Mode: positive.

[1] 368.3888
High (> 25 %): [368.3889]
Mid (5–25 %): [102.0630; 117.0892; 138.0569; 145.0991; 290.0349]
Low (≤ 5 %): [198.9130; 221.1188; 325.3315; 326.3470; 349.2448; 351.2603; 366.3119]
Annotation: Best ion formula, uncertain: C24H50NO+. It comes off at 8.9 min.

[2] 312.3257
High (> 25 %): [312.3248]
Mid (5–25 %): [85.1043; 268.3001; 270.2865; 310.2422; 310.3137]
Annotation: Best ion formula, uncertain: C20H42NO+. It comes off at 8.9 min.

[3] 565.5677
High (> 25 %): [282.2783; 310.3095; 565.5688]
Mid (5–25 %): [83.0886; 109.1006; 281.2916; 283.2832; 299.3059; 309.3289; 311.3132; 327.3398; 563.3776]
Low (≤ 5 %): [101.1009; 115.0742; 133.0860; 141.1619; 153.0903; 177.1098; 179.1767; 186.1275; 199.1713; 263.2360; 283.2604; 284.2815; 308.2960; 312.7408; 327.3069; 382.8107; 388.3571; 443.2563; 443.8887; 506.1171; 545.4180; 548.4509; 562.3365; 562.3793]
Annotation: [M+H]+ of C36H72N2O2; probably N-[2-(hexadecanoylamino)ethyl]octadecanamide, CCCCCCCCCCCCCCCCCC(=O)NCCNC(=O)CCCCCCCCCCCCCCC or a near isomer. Class: Fatty Acyls. A better scan would help confirm this. (p = 0.74). It comes off at 8.9 min.
Structure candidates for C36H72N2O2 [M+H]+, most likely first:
  N-[2-(hexadecanoylamino)ethyl]octadecanamide, CCCCCCCCCCCCCCCCCC(=O)NCCNC(=O)CCCCCCCCCCCCCCC, p=0.74
  not listed, p=0.26

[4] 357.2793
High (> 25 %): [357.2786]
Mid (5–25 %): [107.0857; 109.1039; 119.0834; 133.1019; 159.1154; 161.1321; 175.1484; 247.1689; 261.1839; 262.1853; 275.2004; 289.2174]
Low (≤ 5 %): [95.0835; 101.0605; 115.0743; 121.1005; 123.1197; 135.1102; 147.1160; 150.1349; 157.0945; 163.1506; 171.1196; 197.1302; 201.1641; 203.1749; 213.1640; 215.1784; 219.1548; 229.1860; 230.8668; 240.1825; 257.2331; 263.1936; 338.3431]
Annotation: Main product ions: 247.1689 C16H23O2+, 161.1321 C12H17+, 159.1154 C12H15+. Composition C24H37O2+; not identified further. It comes off at 8.9 min.

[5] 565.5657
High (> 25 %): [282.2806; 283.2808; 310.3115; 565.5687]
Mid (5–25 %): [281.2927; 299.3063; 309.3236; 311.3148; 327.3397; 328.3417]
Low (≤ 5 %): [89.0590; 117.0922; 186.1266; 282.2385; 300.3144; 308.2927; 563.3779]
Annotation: Composition C36H73N2O2+; not identified further. A better scan would help confirm this. It comes off at 8.9 min.

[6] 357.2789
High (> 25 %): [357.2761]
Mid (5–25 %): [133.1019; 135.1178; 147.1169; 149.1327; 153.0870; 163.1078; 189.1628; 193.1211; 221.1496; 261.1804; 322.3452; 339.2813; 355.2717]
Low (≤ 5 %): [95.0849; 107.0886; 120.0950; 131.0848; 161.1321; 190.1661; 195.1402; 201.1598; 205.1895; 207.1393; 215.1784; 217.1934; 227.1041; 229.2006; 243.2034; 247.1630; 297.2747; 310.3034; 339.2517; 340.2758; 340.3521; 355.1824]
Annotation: Composition C24H37O2+; not identified further. It comes off at 8.9 min.

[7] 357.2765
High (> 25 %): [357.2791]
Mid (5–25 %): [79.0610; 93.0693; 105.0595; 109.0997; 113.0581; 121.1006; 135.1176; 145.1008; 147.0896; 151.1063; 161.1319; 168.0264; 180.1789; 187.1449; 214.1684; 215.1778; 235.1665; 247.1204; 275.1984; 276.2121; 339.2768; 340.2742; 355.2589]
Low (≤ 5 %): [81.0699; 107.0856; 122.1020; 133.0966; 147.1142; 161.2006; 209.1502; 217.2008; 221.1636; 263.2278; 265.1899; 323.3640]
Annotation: Best ion formula, uncertain: C24H37O2+. A better scan would help confirm this. It comes off at 9.0 min.

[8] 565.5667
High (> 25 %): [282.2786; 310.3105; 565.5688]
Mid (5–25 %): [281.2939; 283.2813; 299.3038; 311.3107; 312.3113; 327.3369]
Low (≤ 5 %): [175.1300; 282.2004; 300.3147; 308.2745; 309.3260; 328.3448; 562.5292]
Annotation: Main product ions: 327.3369 C20H43N2O+, 310.3105 C20H40NO+, 299.3038 C18H39N2O+, 282.2786 C18H36NO+. [M+H]+ of C36H72N2O2; probably N-[2-(hexadecanoylamino)ethyl]octadecanamide, CCCCCCCCCCCCCCCCCC(=O)NCCNC(=O)CCCCCCCCCCCCCCC or a near isomer. (p = 0.72). It comes off at 9.0 min.
Structure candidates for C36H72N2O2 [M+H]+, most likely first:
  N-[2-(hexadecanoylamino)ethyl]octadecanamide, CCCCCCCCCCCCCCCCCC(=O)NCCNC(=O)CCCCCCCCCCCCCCC, p=0.72
  not listed, p=0.28

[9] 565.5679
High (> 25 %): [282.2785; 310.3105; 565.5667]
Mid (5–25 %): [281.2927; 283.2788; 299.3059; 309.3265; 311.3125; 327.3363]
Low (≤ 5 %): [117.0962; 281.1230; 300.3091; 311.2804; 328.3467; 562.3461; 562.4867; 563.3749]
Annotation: [M+H]+ of C36H72N2O2; probably N-[2-(hexadecanoylamino)ethyl]octadecanamide, CCCCCCCCCCCCCCCCCC(=O)NCCNC(=O)CCCCCCCCCCCCCCC or a near isomer. Class: Fatty Acyls. (p = 0.73). It comes off at 9.0 min.
Structure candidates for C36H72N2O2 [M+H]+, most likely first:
  N-[2-(hexadecanoylamino)ethyl]octadecanamide, CCCCCCCCCCCCCCCCCC(=O)NCCNC(=O)CCCCCCCCCCCCCCC, p=0.73
  not listed, p=0.27

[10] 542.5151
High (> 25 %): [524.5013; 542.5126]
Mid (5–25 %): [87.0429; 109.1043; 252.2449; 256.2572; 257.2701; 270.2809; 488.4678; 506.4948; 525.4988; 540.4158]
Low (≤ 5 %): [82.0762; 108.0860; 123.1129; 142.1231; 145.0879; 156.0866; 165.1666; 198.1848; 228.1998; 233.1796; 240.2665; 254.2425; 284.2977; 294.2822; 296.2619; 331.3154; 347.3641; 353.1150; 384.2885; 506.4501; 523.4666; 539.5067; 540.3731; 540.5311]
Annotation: Best ion formula, uncertain: C33H68NO4+. It comes off at 9.1 min.

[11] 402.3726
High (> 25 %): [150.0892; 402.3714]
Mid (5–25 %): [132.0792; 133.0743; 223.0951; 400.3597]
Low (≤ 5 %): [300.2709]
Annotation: Best ion formula, uncertain: C27H48NO+. A better scan would help confirm this. It comes off at 9.1 min.

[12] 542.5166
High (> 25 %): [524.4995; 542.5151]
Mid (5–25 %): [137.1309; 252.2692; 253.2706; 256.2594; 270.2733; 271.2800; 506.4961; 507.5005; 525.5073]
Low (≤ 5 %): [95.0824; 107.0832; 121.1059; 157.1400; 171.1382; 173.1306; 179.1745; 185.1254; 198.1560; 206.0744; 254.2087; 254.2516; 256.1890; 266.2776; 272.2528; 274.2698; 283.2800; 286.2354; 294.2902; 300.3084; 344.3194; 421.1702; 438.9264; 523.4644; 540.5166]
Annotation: Composition C33H68NO4+; not identified further. A better scan would help confirm this. It comes off at 9.1 min.

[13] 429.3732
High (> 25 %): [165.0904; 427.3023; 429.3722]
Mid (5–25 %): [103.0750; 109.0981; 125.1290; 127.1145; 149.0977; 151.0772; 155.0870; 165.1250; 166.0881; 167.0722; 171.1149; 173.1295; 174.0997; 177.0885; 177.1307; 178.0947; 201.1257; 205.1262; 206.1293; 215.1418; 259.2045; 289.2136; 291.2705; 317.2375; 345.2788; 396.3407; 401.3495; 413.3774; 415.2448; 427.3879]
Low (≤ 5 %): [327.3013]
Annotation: Peaks explained: 215.1418 C15H19O+, 165.0904 C10H13O2+. Best ion formula, uncertain: C29H49O2+. It comes off at 9.1 min.

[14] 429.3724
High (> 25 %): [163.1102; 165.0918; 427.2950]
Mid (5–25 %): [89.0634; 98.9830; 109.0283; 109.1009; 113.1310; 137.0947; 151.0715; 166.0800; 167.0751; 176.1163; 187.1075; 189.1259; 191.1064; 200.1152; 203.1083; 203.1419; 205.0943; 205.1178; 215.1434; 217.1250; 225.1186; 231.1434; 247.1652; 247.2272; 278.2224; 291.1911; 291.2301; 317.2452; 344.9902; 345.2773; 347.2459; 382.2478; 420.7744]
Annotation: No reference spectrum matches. No formula scored well. Small ions: 109.1009 C8H13+. It comes off at 9.1 min.

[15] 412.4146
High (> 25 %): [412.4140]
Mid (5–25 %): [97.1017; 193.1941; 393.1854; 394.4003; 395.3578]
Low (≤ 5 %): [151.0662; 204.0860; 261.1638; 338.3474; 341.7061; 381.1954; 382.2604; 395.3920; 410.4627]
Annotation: Composition C26H54NO2+; not identified further. It comes off at 9.2 min.

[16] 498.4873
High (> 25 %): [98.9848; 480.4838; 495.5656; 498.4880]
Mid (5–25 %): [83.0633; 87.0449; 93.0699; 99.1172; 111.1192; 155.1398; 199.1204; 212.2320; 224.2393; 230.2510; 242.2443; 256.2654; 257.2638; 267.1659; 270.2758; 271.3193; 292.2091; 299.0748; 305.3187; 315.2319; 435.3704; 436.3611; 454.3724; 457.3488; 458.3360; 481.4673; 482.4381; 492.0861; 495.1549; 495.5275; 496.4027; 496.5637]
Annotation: Fragment formulas: 99.1172 C7H15+, 93.0699 C7H9+. Best ion formula, uncertain: C31H64NO3+. Much of the strong signal is not assigned to this ion. It comes off at 9.2 min.

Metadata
Organism or sample type: Homo sapiens
Instrument: maXis
Preparation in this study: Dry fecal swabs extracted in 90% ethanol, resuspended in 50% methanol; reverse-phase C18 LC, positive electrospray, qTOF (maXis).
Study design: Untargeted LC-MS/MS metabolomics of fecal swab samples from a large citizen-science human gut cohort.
Clinical group: healthy
Extract: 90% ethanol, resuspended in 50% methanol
Material: feces
Data set: AmericanGut3K dataset
Repository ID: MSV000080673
